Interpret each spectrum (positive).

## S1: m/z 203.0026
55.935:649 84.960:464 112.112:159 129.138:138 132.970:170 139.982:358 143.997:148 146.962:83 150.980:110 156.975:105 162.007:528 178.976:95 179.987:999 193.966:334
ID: Likely inorganic or metal-containing ion. Estimated probability 0.80. Retention 1.4 min.

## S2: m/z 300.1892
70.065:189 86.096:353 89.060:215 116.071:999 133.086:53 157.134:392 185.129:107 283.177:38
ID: By mass alone: 157.134 C8H17N2O+, 133.086 C6H13O3+, 116.071 C5H10NO2+, 89.060 C4H9O2+, 86.096 C5H12N+, 70.065 C4H8N+. No confident formula. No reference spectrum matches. Retention 1.6 min.

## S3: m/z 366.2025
70.065:89[C4H8N+] 72.081:474[C4H10N+] 86.096:450[C5H12N+] 86.862:70 90.977:249 120.081:999[C8H10N+] 130.050:80[C5H8NO3+] 136.076:875[C8H10NO+] 203.081:251[C11H11N2O2+] 219.149:476[C13H19N2O+] 236.108:72 247.145:72[C14H19N2O2+] 249.123:76[C13H17N2O3+] 249.160:348[C14H21N2O2+]
ID: Likely formula C18H27N3O5 ([M+H]+, ion C18H28N3O5+). Class: Polypeptides. Estimated probability 0.96. Retention 1.4 min.
Chance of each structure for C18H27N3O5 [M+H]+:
- Val-Phe-Thr, CC(C)C(N)C(=O)NC(Cc1ccccc1)C(=O)NC(C(=O)O)C(C)O: 0.30
- Phe-Val-Thr, CC(C)C(NC(=O)C(N)Cc1ccccc1)C(=O)NC(C(=O)O)C(C)O: 0.03
- something else: 0.67

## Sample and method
Organism: Mus musculus
Mass spectrometer: Q Exactive
Preparation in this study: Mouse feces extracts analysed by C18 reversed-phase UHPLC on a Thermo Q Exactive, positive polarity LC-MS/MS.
Sample: medium: high-fat diet; genotype: Fpr1 knockout; material: feces
Project: SEED - Fpr1
Accession: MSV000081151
